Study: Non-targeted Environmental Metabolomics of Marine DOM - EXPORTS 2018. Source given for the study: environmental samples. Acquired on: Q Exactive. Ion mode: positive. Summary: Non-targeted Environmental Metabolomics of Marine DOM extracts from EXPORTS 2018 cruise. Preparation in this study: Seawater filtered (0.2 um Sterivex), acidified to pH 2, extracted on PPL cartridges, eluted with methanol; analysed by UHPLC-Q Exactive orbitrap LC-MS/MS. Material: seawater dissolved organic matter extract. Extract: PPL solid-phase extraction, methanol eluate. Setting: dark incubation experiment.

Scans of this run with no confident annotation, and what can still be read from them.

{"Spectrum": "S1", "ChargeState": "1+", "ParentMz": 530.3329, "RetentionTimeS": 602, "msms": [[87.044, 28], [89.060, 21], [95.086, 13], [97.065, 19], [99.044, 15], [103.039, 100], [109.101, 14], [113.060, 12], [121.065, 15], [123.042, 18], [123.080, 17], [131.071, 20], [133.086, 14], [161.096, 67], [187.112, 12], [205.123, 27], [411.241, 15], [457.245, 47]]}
Best ion formula, uncertain: C27H48NO9+. (p = 0.55).
Assigned peaks: 87.044 C4H7O2+; 89.060 C4H9O2+; 95.086 C7H11+; 97.065 C6H9O+; 99.044 C5H7O2+; 103.039 C4H7O3+; 109.101 C8H13+; 113.060 C6H9O2+; 121.065 C8H9O+; 131.071 C6H11O3+; 133.086 C6H13O3+; 161.096 C11H13O+; 187.112 C13H15O+; 205.123 C13H17O2+; 411.241 C25H33NO4+•; 457.245 C23H37O9+ (C4H11N lost)

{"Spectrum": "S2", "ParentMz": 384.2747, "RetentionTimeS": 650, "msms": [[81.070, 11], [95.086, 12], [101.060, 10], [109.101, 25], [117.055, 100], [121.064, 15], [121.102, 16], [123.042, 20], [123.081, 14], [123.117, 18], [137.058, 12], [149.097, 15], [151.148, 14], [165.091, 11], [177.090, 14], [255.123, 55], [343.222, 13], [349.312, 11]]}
Best ion formula, uncertain: C21H38NO5+.
Assigned peaks: 81.070 C6H9+; 95.086 C7H11+; 101.060 C5H9O2+; 109.101 C8H13+; 117.055 C5H9O3+; 121.064 C8H9O+; 121.102 C9H13+; 123.117 C9H15+; 149.097 C10H13O+; 151.148 C11H19+; 165.091 C10H13O2+; 177.090 C11H13O2+; 255.123 C13H19O5+ (C8H19N lost)

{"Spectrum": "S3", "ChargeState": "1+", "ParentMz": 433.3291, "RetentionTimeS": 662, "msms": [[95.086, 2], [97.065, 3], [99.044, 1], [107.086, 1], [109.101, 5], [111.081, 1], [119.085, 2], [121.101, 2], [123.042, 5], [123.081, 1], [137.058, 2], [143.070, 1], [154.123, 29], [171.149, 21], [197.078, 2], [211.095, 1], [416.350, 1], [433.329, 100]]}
Ion formula C25H46NaO4+; adduct and structure open. This ion alone may not settle the call.

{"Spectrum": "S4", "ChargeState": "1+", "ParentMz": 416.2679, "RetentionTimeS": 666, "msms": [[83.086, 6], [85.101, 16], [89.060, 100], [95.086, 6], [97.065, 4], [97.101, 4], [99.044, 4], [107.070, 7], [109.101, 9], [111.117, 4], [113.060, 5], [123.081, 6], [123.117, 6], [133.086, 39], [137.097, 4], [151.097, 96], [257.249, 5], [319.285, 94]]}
Likely 2-[2-(2-dodecoxyethoxy)ethoxy]ethyl hydrogen sulfate, CCCCCCCCCCCCOCCOCCOCCOS(=O)(=O)O or a close isomer (C18H38O7S, [M+NH4]+). (p = 0.73).
Assigned peaks: 83.086 C6H11+; 85.101 C6H13+; 89.060 C4H9O2+; 95.086 C7H11+; 97.065 C6H9O+; 107.070 C4H11O3+; 109.101 C8H13+; 111.117 C8H15+; 113.060 C6H9O2+; 123.117 C9H15+; 133.086 C6H13O3+; 151.097 C6H15O4+; 257.249 C16H33O2+ (C2H9NO5S lost); 319.285 C18H39O4+ (H3NO3S lost)
Candidates for C18H38O7S [M+NH4]+, with the chance of each: 2-[2-(2-dodecoxyethoxy)ethoxy]ethyl hydrogen sulfate, CCCCCCCCCCCCOCCOCCOCCOS(=O)(=O)O: 73%; not listed: 27%

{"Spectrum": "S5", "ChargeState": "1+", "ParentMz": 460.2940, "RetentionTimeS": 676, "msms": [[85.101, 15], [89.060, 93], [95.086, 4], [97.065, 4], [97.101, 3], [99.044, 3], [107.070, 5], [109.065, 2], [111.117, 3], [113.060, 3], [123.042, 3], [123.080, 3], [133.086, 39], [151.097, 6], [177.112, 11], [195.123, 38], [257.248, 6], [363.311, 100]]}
Likely CCCCCCCCCCCCOCCOCCOCCOCCOS(=O)(=O)O or a close isomer (C20H42O8S, [M+NH4]+). (p = 0.75).
Assigned peaks: 85.101 C6H13+; 89.060 C4H9O2+; 107.070 C4H11O3+; 133.086 C6H13O3+; 151.097 C6H15O4+; 177.112 C8H17O4+; 195.123 C8H19O5+; 257.248 C16H33O2+; 363.311 C20H43O5+ (H3NO3S lost)
Candidates for C20H42O8S [M+NH4]+, with the chance of each: CCCCCCCCCCCCOCCOCCOCCOCCOS(=O)(=O)O: 75%; not listed: 25%

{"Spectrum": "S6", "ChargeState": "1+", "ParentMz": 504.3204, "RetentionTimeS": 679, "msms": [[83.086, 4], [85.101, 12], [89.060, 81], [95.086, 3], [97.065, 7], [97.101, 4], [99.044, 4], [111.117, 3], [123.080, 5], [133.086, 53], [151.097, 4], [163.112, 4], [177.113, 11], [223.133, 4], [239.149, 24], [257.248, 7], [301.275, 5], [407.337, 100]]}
Likely C12-alkyl-5-ethoxy-sulfate, CCCCCCCCCCCCOCCOCCOCCOCCOCCOS(=O)(=O)O or a close isomer (C22H46O9S, [M+NH4]+). (p = 0.73).
Assigned peaks: 85.101 C6H13+; 89.060 C4H9O2+; 97.065 C6H9O+; 133.086 C6H13O3+; 151.097 C6H15O4+; 163.112 C11H15O+; 177.113 C8H17O4+; 239.149 C10H23O6+; 257.248 C16H33O2+; 407.337 C22H47O6+ (H3NO3S lost)
Candidates for C22H46O9S [M+NH4]+, with the chance of each: C12-alkyl-5-ethoxy-sulfate, CCCCCCCCCCCCOCCOCCOCCOCCOCCOS(=O)(=O)O: 73%; not listed: 27%

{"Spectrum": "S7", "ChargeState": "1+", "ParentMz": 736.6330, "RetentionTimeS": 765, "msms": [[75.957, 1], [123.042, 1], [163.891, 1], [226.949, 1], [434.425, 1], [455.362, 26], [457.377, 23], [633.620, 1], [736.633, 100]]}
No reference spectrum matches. Candidate ion formulas, none certain: C40H87N3O6P+ (score 0.09, explains 69%).
